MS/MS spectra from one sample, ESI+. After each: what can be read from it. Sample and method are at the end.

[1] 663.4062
Top: 487.3766 [C31H51O4+]
High: 279.2300 [C18H31O2+] 488.3796
Mid: 337.2719 [C21H37O3+] 297.2400 [C16H34NaO3+] 280.2275 261.2204 [C18H29O+] 484.3093 622.0236 161.1283 645.3879 155.1070 [C9H15O2+] 315.2508 [C18H35O4+] 645.4216 398.3464 298.2540 469.3526 [C27H49O6+] 110.0723
Assignment: Best ion formula, uncertain: C35H60NaO10+. Confidence 0.52. Retention time: 371 s.

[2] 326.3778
Top: 186.2212 [C12H28N+] 326.3784 [C22H48N+ (precursor)]
Mid: 184.2082 187.2254 192.9828 170.1072 107.0445 123.0468 279.2873 121.0412
Low: 264.2663 172.9346 280.9738 105.0716
Assignment: [M]+ of C22H48N; probably Didecyl-dimethylammonium, CCCCCCCCCC[N+](C)(C)CCCCCCCCCC or a near isomer. Confidence 0.82. Retention time: 373 s.
Ranked candidates for C22H48N [M]+: Didecyl-dimethylammonium, CCCCCCCCCC[N+](C)(C)CCCCCCCCCC, p=0.45; something else, p=0.55

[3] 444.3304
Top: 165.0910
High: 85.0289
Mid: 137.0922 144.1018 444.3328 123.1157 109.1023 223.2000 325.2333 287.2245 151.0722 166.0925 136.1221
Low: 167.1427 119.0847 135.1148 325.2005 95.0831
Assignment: Small ions: 165.0910 C10H13O2+, 144.1018 C7H14NO2+. Retention time: 400 s.

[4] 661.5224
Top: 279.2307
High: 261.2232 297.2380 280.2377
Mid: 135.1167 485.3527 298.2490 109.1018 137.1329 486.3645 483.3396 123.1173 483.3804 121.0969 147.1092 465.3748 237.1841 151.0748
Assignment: Small ions: 135.1167 C10H15+, 121.0969 C4H13N2O2+. Retention time: 407 s.

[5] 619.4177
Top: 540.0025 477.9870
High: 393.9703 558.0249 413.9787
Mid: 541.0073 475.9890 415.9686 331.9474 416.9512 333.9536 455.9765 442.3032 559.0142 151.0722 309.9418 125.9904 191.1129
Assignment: No annotation. Retention time: 418 s.

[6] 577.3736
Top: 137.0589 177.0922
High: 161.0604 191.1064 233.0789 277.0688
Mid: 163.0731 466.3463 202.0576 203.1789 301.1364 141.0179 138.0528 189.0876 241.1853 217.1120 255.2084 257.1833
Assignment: Small ions: 141.0179 C6H5O4+. Retention time: 426 s.

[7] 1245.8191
Top: 429.3715 [C29H49O2+]
High: 165.0908 [C10H13O2+] 430.3796 [C29H50O2+•]
Mid: 605.4035 366.1387 [C29H18+•] 587.3839 166.0895
Low: 431.3816 341.1234 433.3653
Assignment: Best ion formula, uncertain: C70H117O18+. Confidence 0.77. Retention time: 449 s.

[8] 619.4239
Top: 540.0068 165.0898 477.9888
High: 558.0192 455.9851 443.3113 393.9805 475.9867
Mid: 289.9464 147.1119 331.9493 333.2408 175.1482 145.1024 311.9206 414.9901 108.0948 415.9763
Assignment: Small ions: 147.1119 C6H15N2O2+. Retention time: 458 s.

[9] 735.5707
Top: 379.2825 [C23H39O4+]
High: 380.2837
Mid: 377.2668 [C23H37O4+] 184.0740 307.2773 235.1524 [C11H23O5+] 306.2786 447.3587 158.0956 301.2251 287.1593
Low: 142.0854 189.1133 733.3597 219.1536 251.1978 [C14H28NaO2+] 381.2861 353.2486
Assignment: Best ion formula, uncertain: C42H80NaO8+. Confidence 0.86. Retention time: 500 s.

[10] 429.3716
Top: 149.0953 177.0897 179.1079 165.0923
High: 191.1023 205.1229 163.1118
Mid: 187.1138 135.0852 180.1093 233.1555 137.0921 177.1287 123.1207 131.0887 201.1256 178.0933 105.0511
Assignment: Best ion formula, uncertain: C29H49O2+. Retention time: 617 s.

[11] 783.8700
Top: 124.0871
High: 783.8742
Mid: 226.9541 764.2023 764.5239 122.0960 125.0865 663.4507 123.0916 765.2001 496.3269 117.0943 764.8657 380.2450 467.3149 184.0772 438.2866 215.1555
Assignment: Small ions: 123.0916 C7H11N2+, 122.0960 C8H12N+. Retention time: 706 s.

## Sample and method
Source: Mus musculus
Mass spectrometer: maXis
Method: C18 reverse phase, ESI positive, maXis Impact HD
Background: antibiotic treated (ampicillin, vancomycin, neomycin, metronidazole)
Material: feces
Treatment: vehicle gavage
Extract: methanol-water (7:3)
Health: healthy
Data set: Antibiotic Mice All Tissue
Keywords: Antibiotics, Bile Acids, Mice tissue
Accession: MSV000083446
